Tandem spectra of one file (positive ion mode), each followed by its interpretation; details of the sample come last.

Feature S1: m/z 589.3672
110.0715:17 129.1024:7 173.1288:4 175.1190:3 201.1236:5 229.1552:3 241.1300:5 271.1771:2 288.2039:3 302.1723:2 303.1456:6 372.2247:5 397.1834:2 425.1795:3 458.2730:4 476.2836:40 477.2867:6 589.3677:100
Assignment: Likely formula C25H48N8O8 ([M+H]+, ion C25H49N8O8+). Eluted at 122 s.
Peak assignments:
  110.0715 C5H8N3+
  173.1288 C8H17N2O2+
  175.1190 C6H15N4O2+
  201.1236 C9H17N2O3+
  229.1552 C11H21N2O3+
  241.1300 C10H17N4O3+
  271.1771 C12H23N4O3+
  288.2039 C12H26N5O3+
  303.1456 C15H19N4O3+
  372.2247 C16H30N5O5+
  458.2730 C19H36N7O6+
  476.2836 C19H38N7O7+
  589.3677 C25H49N8O8+ precursor

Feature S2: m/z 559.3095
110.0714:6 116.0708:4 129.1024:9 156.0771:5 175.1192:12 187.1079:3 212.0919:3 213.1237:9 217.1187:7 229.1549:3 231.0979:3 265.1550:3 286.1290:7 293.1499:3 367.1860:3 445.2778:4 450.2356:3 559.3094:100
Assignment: Ion formula probably C24H43N6O9+. This scan alone may not settle the call. Eluted at 122 s.
Peak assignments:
  110.0714 C5H8N3+
  116.0708 C5H10NO2+
  156.0771 C6H10N3O2+
  175.1192 C6H15N4O2+
  187.1079 C8H15N2O3+
  212.0919 C10H14NO4+
  213.1237 C10H17N2O3+
  217.1187 C9H17N2O4+
  229.1549 C11H21N2O3+
  231.0979 C9H15N2O5+
  265.1550 C14H21N2O3+
  293.1499 C15H21N2O4+
  367.1860 C18H27N2O6+
  445.2778 C19H37N6O6+
  450.2356 C21H32N5O6+
  559.3094 C24H43N6O9+ precursor
Structure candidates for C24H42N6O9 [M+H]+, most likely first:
  Desferrioxamine X2, O=C1CCC(=O)N(O)CCCCNC(=O)CCC(=O)N(O)CCCCNC(=O)CCC(=O)N(O)CCCCN1 30%
  something else 70%

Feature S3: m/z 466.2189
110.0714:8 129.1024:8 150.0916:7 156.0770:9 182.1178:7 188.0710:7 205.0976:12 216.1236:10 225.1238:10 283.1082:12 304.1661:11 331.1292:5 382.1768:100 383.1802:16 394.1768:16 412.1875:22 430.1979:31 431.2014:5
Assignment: Likely formula C22H31N3O8 ([M+H]+, ion C22H32N3O8+). Eluted at 123 s.
Peak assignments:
  110.0714 C5H8N3+
  150.0916 C9H12NO+
  156.0770 C6H10N3O2+
  182.1178 C10H16NO2+
  188.0710 C11H10NO2+
  205.0976 C11H13N2O2+
  216.1236 C10H18NO4+
  225.1238 C11H17N2O3+
  304.1661 C16H22N3O3+
  331.1292 C17H19N2O5+
  382.1768 C21H24N3O4+ (loss of CH8O4)
  394.1768 C22H24N3O4+ (loss of H8O4)
  412.1875 C22H26N3O5+ (loss of 3 H2O)
  430.1979 C22H28N3O6+ (loss of 2 H2O)

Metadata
Acquired on: Q Exactive
Run details: method: C18 reverse phase, positive mode, Q Exactive; run type: medium control; extract: methanol-water (1:1)
Title: Populus trees 153 microbial isolates
